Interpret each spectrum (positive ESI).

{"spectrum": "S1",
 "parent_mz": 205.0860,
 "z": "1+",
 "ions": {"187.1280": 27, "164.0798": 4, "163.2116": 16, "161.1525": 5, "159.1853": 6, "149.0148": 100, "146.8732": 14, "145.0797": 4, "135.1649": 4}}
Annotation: Tentative composition C12H13O3+. A better scan would help confirm this. Some main peaks are unassigned, so the spectrum may be mixed. Eluted at 14.2 min.

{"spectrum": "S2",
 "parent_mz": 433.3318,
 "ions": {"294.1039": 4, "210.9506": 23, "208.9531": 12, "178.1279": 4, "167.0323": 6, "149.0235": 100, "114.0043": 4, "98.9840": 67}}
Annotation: Tentative composition C27H45O4+. Eluted at 13.7 min.

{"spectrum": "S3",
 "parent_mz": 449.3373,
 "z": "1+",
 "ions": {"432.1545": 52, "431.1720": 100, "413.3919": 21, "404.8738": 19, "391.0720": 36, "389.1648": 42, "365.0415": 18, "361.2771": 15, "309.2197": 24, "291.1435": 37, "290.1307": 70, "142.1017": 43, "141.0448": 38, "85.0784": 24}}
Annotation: Tentative composition C26H45N2O4+. A better scan would help confirm this. Some main peaks are unassigned, so the spectrum may be mixed. Eluted at 14.1 min.

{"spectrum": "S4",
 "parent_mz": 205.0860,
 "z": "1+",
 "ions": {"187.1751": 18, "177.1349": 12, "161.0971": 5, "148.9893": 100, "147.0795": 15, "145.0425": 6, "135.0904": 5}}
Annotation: Ion formula C12H13O3+; adduct and structure open. A better scan would help confirm this. Some main peaks are unassigned, so the spectrum may be mixed. Eluted at 14.1 min.

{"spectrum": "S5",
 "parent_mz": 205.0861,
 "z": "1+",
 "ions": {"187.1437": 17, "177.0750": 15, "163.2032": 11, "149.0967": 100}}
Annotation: Tentative composition C12H13O3+. Eluted at 14.0 min.
Annotated peaks: 149.0967 C10H13O+ loss of C2O2
Ranked candidates for C12H12O3 [M+H]+: 0.37 4-ethyl-7-methoxycoumarin, CCc1cc(=O)oc2cc(OC)ccc12 | 0.63 something else

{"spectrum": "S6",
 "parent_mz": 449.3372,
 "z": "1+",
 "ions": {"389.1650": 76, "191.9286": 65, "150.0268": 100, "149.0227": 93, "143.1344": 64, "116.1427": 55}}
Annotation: Tentative composition C26H45N2O4+. A better scan would help confirm this. Eluted at 14.0 min.

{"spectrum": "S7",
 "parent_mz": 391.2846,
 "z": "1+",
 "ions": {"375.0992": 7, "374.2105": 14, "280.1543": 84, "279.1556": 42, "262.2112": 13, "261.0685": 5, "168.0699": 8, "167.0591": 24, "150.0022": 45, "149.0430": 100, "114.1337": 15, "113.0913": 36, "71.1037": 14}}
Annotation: Tentative composition C24H39O4+. A better scan would help confirm this. Some main peaks are unassigned, so the spectrum may be mixed. Eluted at 13.8 min.

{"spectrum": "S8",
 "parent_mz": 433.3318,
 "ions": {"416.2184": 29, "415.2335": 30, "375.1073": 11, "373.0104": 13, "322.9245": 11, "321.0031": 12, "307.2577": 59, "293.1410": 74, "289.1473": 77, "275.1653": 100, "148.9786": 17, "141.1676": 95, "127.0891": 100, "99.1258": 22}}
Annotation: Tentative composition C27H45O4+. A better scan would help confirm this. Some main peaks are unassigned, so the spectrum may be mixed. Eluted at 13.8 min.

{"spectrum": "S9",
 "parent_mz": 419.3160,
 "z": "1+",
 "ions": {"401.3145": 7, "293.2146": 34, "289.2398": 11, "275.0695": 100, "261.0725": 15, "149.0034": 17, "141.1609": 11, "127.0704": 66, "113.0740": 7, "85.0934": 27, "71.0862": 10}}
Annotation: Ion formula C26H43O4+; adduct and structure open. A better scan would help confirm this. Some main peaks are unassigned, so the spectrum may be mixed. Eluted at 13.6 min.

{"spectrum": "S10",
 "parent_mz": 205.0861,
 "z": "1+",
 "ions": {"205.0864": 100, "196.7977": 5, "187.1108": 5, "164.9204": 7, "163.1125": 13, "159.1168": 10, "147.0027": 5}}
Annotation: Tentative composition C12H13O3+. A better scan would help confirm this. Eluted at 13.8 min.

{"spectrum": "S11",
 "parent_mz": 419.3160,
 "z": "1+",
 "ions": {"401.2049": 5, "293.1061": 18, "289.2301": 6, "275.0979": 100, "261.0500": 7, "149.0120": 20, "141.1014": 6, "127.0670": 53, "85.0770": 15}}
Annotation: Tentative composition C26H43O4+. A better scan would help confirm this. Some main peaks are unassigned, so the spectrum may be mixed. Eluted at 13.9 min.

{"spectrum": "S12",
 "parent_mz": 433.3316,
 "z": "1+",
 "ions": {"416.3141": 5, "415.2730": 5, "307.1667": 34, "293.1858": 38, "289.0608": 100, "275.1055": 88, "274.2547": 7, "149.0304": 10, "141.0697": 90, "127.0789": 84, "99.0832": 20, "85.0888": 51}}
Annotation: Tentative composition C27H45O4+. A better scan would help confirm this. Some main peaks are unassigned, so the spectrum may be mixed. Eluted at 14.2 min.

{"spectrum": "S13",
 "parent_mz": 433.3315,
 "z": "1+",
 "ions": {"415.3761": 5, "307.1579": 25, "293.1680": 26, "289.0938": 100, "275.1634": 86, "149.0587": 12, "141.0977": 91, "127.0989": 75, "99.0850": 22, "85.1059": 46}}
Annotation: Tentative composition C27H45O4+. A better scan would help confirm this. Some main peaks are unassigned, so the spectrum may be mixed. Eluted at 14.5 min.

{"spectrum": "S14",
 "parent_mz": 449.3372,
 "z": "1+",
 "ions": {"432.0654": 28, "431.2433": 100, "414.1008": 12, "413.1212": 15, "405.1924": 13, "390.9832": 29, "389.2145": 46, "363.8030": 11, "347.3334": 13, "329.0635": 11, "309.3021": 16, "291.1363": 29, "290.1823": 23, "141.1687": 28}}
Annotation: Tentative composition C26H45N2O4+. A better scan would help confirm this. Some main peaks are unassigned, so the spectrum may be mixed. Eluted at 13.7 min.

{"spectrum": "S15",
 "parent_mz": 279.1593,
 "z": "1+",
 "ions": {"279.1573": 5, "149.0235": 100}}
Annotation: Likely formula C16H22O4 ([M+H]+, ion C16H23O4+). Eluted at 13.9 min.
Annotated peaks: 149.0235 C8H5O3+ | 279.1573 C16H23O4+ precursor
Ranked candidates for C16H22O4 [M+H]+: 0.26 Dibutyl phthalate, CCCCOC(=O)c1ccccc1C(=O)OCCCC | 0.05 Diisobutyl phthalate, CC(C)COC(=O)c1ccccc1C(=O)OCC(C)C | 0.04 Octyl hydrogen phthalate, CCCCCCCCOC(=O)c1ccccc1C(=O)O | 0.65 something else

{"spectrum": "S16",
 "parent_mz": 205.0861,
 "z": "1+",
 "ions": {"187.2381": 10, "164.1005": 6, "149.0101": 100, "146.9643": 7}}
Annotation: Ion formula C12H13O3+; adduct and structure open. A better scan would help confirm this. Some main peaks are unassigned, so the spectrum may be mixed. Eluted at 13.8 min.

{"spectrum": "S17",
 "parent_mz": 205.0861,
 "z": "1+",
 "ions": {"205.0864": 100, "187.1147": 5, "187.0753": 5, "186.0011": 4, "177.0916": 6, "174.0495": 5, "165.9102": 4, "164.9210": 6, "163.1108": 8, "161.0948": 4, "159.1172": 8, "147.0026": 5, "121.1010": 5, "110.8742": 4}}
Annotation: Tentative composition C12H13O3+. A better scan would help confirm this. Eluted at 14.4 min.

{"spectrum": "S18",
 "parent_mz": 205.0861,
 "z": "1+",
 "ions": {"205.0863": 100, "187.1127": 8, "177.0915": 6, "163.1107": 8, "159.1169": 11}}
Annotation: Tentative composition C12H13O3+. A better scan would help confirm this. Eluted at 13.6 min.

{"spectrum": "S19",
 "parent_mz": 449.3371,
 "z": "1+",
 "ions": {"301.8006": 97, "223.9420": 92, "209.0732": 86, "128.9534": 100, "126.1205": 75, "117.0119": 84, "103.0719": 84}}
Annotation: Tentative composition C26H45N2O4+. A better scan would help confirm this. Eluted at 13.5 min.

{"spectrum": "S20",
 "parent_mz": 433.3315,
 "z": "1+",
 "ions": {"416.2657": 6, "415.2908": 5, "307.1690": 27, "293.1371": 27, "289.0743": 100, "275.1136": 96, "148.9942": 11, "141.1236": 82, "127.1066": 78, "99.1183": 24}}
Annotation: Tentative composition C27H45O4+. A better scan would help confirm this. Some main peaks are unassigned, so the spectrum may be mixed. Eluted at 14.3 min.

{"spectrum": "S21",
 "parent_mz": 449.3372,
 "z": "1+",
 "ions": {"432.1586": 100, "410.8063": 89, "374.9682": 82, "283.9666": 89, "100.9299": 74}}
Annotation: Tentative composition C26H45N2O4+. A better scan would help confirm this. Eluted at 13.7 min.

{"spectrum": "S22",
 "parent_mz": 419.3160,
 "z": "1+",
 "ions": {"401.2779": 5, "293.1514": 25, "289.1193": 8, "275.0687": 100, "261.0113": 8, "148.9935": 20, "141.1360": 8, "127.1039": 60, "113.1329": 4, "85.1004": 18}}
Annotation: Tentative composition C26H43O4+. A better scan would help confirm this. Some main peaks are unassigned, so the spectrum may be mixed. Eluted at 13.7 min.

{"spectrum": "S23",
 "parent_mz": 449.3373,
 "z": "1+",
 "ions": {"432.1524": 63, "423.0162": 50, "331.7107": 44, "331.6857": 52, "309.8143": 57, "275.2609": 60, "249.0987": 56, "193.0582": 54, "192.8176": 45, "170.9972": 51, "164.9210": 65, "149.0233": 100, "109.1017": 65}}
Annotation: Tentative composition C26H45N2O4+. A better scan would help confirm this. Eluted at 14.1 min.

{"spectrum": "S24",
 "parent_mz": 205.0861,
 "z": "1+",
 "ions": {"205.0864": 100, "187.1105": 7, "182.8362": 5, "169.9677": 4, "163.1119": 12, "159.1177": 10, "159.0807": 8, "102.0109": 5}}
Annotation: Ion formula C12H13O3+; adduct and structure open. A better scan would help confirm this. Eluted at 13.9 min.

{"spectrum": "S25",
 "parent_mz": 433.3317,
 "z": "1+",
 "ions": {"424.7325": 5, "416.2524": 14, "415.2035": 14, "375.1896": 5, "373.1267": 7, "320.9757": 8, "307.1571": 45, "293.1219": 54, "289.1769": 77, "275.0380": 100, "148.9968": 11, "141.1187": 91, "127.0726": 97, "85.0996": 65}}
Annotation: Tentative composition C27H45O4+. A better scan would help confirm this. Some main peaks are unassigned, so the spectrum may be mixed. Eluted at 13.9 min.

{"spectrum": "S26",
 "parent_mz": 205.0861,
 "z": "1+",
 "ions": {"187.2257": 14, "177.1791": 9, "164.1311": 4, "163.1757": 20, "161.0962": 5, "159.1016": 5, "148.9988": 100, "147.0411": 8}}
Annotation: Ion formula C12H13O3+; adduct and structure open. A better scan would help confirm this. Some main peaks are unassigned, so the spectrum may be mixed. Eluted at 14.4 min.

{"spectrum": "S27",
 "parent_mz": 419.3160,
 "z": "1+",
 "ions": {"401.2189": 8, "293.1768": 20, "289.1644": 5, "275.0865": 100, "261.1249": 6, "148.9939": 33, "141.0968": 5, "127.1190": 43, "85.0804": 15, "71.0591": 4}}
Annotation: Tentative composition C26H43O4+. A better scan would help confirm this. Some main peaks are unassigned, so the spectrum may be mixed. Eluted at 14.2 min.

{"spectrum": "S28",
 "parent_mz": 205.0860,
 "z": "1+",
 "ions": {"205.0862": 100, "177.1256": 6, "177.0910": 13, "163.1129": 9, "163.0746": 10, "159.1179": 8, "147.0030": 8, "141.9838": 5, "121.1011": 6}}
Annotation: Ion formula C12H13O3+; adduct and structure open. A better scan would help confirm this. Eluted at 14.1 min.

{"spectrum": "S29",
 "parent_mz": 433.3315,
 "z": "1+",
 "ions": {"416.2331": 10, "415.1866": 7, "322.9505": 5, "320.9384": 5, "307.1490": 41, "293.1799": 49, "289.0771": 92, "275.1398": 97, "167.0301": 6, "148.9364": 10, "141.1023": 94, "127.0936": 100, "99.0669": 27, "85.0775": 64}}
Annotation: Tentative composition C27H45O4+. A better scan would help confirm this. Some main peaks are unassigned, so the spectrum may be mixed. Eluted at 14.0 min.

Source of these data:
MS platform: LTQ Velos ETD
Run type: blank
Method: lipidomics LC-MS/MS positive mode
Dataset: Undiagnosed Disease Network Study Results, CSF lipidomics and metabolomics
